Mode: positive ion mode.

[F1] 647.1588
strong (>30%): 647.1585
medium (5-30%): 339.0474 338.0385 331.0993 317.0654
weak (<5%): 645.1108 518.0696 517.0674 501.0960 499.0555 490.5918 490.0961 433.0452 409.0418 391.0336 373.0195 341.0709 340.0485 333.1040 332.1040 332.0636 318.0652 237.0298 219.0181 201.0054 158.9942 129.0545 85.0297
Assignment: C28H32NaO16+; most likely C28H32O16 as [M+Na]+. No structure assigned. Class: Flavonoids. Elutes at 238 s.
Ranked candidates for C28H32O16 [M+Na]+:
  Isorhamnetin 3-O-neohesperidoside, COc1cc(-c2oc3cc(O)cc(O)c3c(=O)c2OC2OC(CO)C(O)C(O)C2OC2OC(C)C(O)C(O)C2O)ccc1O, p=0.06
  7-O-Methylrutin, COc1cc(O)c2c(=O)c(OC3OC(COC4OC(C)C(O)C(O)C4O)C(O)C(O)C3O)c(-c3ccc(O)c(O)c3)oc2c1, p=0.04
  not listed, p=0.90
Peak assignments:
  129.0545: C6H9O3+
  317.0654: C16H13O7+
  331.0993: C12H20NaO9+
  338.0385: C16H11NaO7+•
  339.0474: C16H12NaO7+
  373.0195: C17H9O10+
  409.0418: C17H13O12+
  647.1585: C28H32NaO16+ (precursor)

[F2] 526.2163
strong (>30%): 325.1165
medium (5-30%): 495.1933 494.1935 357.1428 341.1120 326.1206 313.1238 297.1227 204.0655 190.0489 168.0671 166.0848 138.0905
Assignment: C27H32N3O8+; most likely C27H31N3O8 as [M+H]+. No structure assigned. Class: Tetrapyrroles and derivatives. Elutes at 242 s.
Peak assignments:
  138.0905: C8H12NO+
  168.0671: C11H8N2+•
  190.0489: C10H8NO3+
  204.0655: C11H10NO3+
  297.1227: C17H17N2O3+
  313.1238: C22H17O2+
  325.1165: C18H17N2O4+
  341.1120: C18H17N2O5+ (loss of C9H15NO3)
  357.1428: C19H21N2O5+ (loss of C8H11NO3)
  494.1935: C26H28N3O7+ (loss of CH4O)

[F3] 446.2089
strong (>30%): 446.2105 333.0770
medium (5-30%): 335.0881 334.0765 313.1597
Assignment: Composition C19H34NaO10+; not identified further. The selected precursor is its M+1 isotope peak. Elutes at 257 s.

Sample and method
Source given for the study: food metagenome
Acquired on: maXis
Preparation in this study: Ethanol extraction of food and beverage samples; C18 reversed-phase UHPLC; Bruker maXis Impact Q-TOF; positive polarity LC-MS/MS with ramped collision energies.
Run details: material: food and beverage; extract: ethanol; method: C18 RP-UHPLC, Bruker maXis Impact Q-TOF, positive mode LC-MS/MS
Title: Global Foodomics dataset 3500
